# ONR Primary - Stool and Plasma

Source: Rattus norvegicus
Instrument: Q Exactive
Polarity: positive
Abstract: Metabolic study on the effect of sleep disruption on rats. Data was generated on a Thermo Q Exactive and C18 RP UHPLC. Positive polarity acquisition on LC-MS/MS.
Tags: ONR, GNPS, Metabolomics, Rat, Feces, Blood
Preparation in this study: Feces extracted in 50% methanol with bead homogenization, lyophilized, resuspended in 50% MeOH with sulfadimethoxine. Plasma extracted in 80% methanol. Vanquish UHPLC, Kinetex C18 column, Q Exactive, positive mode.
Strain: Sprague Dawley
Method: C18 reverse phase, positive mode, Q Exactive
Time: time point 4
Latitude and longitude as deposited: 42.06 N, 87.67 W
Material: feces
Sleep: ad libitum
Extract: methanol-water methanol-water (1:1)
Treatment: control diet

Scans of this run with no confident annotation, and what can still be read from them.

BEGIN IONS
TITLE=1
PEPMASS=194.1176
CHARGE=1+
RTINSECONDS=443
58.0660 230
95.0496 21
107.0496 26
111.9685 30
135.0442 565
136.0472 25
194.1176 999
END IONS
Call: Precursor loses C3H9N to 135.0442. Main product ions: 135.0442 C8H7O2+, 107.0496 C7H7O+, 58.0660 C3H8N+. Tentatively (4-carboxyphenyl)methyl-trimethylazanium, C[N+](C)(C)Cc1ccc(C(=O)O)cc1 (C11H16NO2, [M]+).
Chance of each structure for C11H16NO2 [M]+: (4-carboxyphenyl)methyl-trimethylazanium, C[N+](C)(C)Cc1ccc(C(=O)O)cc1: 58%; (3-carboxyphenyl)methyl-trimethylazanium, C[N+](C)(C)Cc1cccc(C(=O)O)c1: 6%; other: 36%

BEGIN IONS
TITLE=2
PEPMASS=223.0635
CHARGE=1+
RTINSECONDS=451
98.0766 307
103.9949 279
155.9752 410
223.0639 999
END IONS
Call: Reads as inorganic or metal-containing ion. This scan alone may not settle the call.

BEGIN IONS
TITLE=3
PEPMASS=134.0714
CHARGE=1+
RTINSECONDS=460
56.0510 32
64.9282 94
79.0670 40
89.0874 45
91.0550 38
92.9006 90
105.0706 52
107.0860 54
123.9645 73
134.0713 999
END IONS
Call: Composition C7H8N3+; not identified further. This scan alone may not settle the call.

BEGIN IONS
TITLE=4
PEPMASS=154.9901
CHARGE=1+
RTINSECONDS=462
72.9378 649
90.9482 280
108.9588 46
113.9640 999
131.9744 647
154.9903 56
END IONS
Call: Reads as inorganic or metal-containing ion.

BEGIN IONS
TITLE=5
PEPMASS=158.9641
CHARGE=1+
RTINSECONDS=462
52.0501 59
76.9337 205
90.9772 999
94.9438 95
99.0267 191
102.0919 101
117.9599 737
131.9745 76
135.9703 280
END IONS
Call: Reads as inorganic or metal-containing ion.

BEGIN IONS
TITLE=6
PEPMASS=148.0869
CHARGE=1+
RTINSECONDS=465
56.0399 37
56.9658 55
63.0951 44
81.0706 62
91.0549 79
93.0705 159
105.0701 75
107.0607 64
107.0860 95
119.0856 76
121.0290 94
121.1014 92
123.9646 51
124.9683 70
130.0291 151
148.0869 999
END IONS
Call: Fragments: 107.0607 C6H7N2+, 93.0705 C7H9+, 91.0549 C7H7+, 81.0706 C6H9+. Ion formula probably C8H10N3+.

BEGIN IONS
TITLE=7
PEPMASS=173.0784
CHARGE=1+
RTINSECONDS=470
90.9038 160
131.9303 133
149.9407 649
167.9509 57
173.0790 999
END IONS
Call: Ion formula probably C6H14NaO4+.

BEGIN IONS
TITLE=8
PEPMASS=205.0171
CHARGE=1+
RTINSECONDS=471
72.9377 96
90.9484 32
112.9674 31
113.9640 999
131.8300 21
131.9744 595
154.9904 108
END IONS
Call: Reads as inorganic or metal-containing ion.

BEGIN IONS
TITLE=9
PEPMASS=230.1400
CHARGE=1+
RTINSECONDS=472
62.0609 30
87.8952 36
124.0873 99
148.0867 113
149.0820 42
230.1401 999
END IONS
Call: Main product ions: 148.0867 C8H10N3+, 124.0873 C6H10N3+. Ion formula probably C12H16N5+.

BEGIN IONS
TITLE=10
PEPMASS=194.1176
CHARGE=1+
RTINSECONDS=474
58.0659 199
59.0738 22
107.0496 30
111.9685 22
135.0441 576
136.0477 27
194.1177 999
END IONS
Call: Precursor loses C3H9N to 135.0441. Fragments: 135.0441 C8H7O2+, 58.0659 C3H8N+. Tentatively (4-carboxyphenyl)methyl-trimethylazanium, C[N+](C)(C)Cc1ccc(C(=O)O)cc1 (C11H16NO2, [M]+).
Chance of each structure for C11H16NO2 [M]+: (4-carboxyphenyl)methyl-trimethylazanium, C[N+](C)(C)Cc1ccc(C(=O)O)cc1: 58%; (3-carboxyphenyl)methyl-trimethylazanium, C[N+](C)(C)Cc1cccc(C(=O)O)c1: 6%; other: 36%

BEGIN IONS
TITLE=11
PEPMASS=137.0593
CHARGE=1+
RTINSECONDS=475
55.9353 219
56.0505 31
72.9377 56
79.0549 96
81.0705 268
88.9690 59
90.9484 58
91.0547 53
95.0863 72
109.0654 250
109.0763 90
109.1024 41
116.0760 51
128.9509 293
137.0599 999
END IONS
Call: Precursor loses CO to 109.0654, CH2O2 to 91.0547. Peaks explained: 109.0654 C7H9O+, 81.0705 C6H9+. Composition C8H9O2+; not identified further.

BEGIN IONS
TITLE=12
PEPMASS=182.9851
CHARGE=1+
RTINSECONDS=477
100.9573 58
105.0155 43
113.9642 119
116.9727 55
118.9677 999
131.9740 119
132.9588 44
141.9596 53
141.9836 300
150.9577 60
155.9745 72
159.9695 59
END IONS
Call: Reads as inorganic or metal-containing ion.

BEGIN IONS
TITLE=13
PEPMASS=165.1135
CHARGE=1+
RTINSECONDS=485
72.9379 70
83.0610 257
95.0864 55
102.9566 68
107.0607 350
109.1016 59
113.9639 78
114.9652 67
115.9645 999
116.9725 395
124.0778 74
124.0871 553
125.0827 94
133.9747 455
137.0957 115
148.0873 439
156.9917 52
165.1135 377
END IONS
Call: Precursor loses NH3 to 148.0873. Ion formula probably C8H13N4+.

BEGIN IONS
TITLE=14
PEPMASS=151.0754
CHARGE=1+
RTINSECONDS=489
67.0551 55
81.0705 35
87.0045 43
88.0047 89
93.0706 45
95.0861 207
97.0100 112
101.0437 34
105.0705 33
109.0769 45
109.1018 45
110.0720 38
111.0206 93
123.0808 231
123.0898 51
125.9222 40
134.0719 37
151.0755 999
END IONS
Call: Precursor loses CO to 123.0808, CH2O2 to 105.0705. Fragments: 123.0808 C8H11O+, 95.0861 C7H11+, 67.0551 C5H7+. Composition C9H11O2+; not identified further.

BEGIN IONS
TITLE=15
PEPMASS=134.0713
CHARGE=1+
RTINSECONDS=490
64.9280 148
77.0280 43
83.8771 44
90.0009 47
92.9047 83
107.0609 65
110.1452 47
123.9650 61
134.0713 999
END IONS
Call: Precursor loses HCN to 107.0609. Composition C7H8N3+; not identified further. This scan alone may not settle the call.

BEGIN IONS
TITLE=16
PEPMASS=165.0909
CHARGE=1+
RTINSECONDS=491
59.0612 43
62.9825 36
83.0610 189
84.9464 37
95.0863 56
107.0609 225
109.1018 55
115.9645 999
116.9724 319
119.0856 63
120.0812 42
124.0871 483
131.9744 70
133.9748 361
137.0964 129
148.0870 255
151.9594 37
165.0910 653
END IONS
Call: Precursor loses CO to 137.0964. Fragment formulas: 137.0964 C9H13O+, 119.0856 C9H11+. Ion formula probably C10H13O2+. Much of the strong signal is not assigned to this ion.

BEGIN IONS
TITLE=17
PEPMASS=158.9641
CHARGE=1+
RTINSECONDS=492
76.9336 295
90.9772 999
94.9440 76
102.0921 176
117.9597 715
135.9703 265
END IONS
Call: Reads as inorganic or metal-containing ion.

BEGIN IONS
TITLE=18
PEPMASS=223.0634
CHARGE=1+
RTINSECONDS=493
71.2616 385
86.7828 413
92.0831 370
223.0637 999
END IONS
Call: Reads as inorganic or metal-containing ion. This scan alone may not settle the call.

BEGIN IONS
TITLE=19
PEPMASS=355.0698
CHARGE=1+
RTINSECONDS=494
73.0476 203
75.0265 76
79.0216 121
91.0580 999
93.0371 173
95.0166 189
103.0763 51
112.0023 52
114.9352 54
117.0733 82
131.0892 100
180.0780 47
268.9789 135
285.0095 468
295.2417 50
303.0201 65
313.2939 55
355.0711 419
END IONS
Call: Reads as siloxane background ion. This scan alone may not settle the call.

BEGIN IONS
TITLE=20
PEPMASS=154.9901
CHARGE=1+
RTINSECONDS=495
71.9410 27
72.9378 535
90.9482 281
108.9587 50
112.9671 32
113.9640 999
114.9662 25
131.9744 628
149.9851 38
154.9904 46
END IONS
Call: Reads as inorganic or metal-containing ion.

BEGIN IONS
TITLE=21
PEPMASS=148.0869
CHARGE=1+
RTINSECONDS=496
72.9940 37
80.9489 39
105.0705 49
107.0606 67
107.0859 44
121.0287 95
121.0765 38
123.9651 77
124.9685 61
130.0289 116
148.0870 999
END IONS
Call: Precursor loses HCN to 121.0765. Main product ions: 121.0765 C7H9N2+, 107.0606 C6H7N2+. Ion formula probably C8H10N3+.

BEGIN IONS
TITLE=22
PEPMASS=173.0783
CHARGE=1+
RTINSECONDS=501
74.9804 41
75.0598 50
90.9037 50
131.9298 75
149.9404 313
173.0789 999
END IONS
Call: Reads as inorganic or metal-containing ion. This scan alone may not settle the call.

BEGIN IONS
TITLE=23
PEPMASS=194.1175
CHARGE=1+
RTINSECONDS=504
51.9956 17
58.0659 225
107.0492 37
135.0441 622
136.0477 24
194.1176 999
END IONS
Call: Precursor loses C3H9N to 135.0441. Fragment formulas: 135.0441 C8H7O2+, 107.0492 C7H7O+, 58.0659 C3H8N+. Tentatively (4-carboxyphenyl)methyl-trimethylazanium, C[N+](C)(C)Cc1ccc(C(=O)O)cc1 (C11H16NO2, [M]+).
Chance of each structure for C11H16NO2 [M]+: (4-carboxyphenyl)methyl-trimethylazanium, C[N+](C)(C)Cc1ccc(C(=O)O)cc1: 58%; (3-carboxyphenyl)methyl-trimethylazanium, C[N+](C)(C)Cc1cccc(C(=O)O)c1: 6%; other: 36%

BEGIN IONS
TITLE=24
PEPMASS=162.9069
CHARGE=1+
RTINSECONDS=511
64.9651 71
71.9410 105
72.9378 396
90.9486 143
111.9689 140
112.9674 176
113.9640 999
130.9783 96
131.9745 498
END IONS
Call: Reads as inorganic or metal-containing ion.

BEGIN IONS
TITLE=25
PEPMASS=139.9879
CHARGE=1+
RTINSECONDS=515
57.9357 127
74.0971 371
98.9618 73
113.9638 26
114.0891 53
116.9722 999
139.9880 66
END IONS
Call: Reads as inorganic or metal-containing ion.
